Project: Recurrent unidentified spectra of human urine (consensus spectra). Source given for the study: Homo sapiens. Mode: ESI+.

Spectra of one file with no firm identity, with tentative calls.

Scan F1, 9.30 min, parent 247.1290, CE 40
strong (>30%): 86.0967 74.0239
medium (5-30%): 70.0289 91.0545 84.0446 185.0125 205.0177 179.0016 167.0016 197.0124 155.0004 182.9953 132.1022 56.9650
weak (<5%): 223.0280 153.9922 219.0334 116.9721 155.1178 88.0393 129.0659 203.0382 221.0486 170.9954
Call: C10H19N2O5+; most likely C10H18N2O5 as [M+H]+. No structure assigned. Class: Carboxylic acids and derivatives. Estimated probability 0.87.
Possible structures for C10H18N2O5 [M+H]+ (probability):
  beta-Aspartylleucine, CC(C)CC(NC(=O)CC(N)C(=O)O)C(=O)O (0.15)
  Asp-Ile, CCC(C)C(NC(=O)C(N)CC(=O)O)C(=O)O (0.13)
  beta-Asp-Ile, CCC(C)C(NC(=O)CC(N)C(=O)O)C(=O)O (0.05)
  Leu-Asp, CC(C)CC(N)C(=O)NC(CC(=O)O)C(=O)O (0.04)
  Ile-Asp, CCC(C)C(N)C(=O)NC(CC(=O)O)C(=O)O (0.04)
  other (0.59)
Peak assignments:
  132.1022 C6H14NO2+
  91.0545 C7H7+
  86.0967 C5H12N+
  84.0446 C4H6NO+
  74.0239 C2H4NO2+
  70.0289 C3H4NO+

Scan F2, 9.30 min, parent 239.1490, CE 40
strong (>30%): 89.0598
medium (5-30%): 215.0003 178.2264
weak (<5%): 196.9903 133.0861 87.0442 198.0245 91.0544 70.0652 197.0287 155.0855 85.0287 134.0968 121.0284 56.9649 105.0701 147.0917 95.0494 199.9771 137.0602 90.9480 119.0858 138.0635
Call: Tentatively pentaethylene glycol, OCCOCCOCCOCCOCCO or a related isomer (C10H22O6, [M+H]+). Class: Organooxygen compounds. Estimated probability 0.58.
Possible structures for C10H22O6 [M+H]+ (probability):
  pentaethylene glycol, OCCOCCOCCOCCOCCO (0.43)
  other (0.57)
Peak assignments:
  133.0861 C6H13O3+
  89.0598 C4H9O2+

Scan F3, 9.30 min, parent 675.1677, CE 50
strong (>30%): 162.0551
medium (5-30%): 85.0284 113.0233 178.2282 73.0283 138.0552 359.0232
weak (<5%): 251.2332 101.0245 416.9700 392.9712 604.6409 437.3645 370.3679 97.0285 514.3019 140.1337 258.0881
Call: Fragments with one fitting formula: 138.0552 C7H8NO2+, 113.0233 C5H5O3+, 85.0284 C4H5O2+, 73.0283 C3H5O2+.

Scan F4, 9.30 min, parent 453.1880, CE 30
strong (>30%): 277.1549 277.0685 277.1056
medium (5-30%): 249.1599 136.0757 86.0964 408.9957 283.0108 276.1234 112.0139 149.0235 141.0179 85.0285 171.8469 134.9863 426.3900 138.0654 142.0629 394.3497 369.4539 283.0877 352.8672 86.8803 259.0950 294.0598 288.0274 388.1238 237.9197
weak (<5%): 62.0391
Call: Neutral losses: C6H8O6 to 277.1549. Fragments with one fitting formula: 136.0757 C8H10NO+, 86.0964 C5H12N+, 85.0285 C4H5O2+.

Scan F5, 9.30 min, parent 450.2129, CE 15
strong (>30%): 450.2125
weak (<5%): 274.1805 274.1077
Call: Best ion formula, uncertain: C23H32NO8+. Estimated probability 0.87.
Peak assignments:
  450.2125 precursor
  274.1805 C17H24NO2+
  274.1077 C15H16NO4+

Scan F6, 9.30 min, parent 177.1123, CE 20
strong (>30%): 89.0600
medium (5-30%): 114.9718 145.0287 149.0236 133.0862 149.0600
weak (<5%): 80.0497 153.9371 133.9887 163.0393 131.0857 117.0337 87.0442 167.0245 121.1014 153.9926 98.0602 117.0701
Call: The ion at 89.0600 would be the monomer if this is a proton-bound dimer. Formula candidates: C8H17O4+, score 0.12. Fragments with one fitting formula: 133.0862 C6H13O3+, 89.0600 C4H9O2+.

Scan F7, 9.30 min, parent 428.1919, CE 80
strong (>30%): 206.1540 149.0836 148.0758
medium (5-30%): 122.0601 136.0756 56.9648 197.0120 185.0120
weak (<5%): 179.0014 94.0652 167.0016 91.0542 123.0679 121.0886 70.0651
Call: Fragments with one fitting formula: 136.0756 C8H10NO+, 122.0601 C7H8NO+.

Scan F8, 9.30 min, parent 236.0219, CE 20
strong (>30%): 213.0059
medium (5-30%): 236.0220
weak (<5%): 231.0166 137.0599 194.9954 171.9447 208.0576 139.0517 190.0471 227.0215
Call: Likely metal adduct ion. Estimated probability 0.71.

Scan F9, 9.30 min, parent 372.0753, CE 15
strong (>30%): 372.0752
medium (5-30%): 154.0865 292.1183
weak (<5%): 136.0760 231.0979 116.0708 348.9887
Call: Formula candidates: C15H18NO8S+, score 0.85. Assuming C15H18NO8S+: main product ions: 292.1183 C15H18NO5+, 154.0865 C8H12NO2+, 136.0760 C8H10NO+. Neutral losses: SO3 to 292.1183.

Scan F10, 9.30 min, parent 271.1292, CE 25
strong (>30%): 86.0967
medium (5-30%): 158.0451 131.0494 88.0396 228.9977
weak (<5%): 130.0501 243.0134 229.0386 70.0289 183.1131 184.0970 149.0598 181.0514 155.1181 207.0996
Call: C12H19N2O5+; most likely C12H18N2O5 as [M+H]+. No structure assigned. Class: Carboxylic acids and derivatives. Estimated probability 0.81.
Peak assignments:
  158.0451 C6H8NO4+
  131.0494 C9H7O+
  130.0501 C5H8NO3+
  88.0396 C3H6NO2+
  86.0967 C5H12N+

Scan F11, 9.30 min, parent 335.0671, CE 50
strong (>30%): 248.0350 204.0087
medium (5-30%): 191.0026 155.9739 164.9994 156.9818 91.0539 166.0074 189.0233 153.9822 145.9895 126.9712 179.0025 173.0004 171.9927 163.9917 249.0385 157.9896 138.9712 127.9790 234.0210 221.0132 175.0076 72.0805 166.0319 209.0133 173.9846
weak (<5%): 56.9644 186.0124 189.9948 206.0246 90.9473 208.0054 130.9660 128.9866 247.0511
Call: Fragments with one fitting formula: 91.0539 C7H7+, 72.0805 C4H10N+.

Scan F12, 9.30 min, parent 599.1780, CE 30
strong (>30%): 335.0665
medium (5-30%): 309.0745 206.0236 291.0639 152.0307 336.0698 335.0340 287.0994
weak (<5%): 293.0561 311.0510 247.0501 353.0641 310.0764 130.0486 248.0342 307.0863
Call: Formula candidates: C31H27N4O9+, score 0.10.

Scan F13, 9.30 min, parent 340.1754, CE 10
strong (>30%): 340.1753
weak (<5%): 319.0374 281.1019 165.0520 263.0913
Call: Composition C17H26NO6+; not identified further. This scan alone may not settle the call.

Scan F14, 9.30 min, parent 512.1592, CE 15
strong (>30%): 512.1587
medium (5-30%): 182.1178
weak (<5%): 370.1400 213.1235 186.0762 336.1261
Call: Formula candidates: C26H27ClN3O6+, score 0.14.

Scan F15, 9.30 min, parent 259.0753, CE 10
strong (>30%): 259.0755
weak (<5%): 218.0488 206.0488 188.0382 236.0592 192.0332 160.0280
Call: Probably not a sample metabolite as such: calcium adduct ion, CaC12H15N2O2+. This scan alone may not settle the call. Estimated probability 0.88.
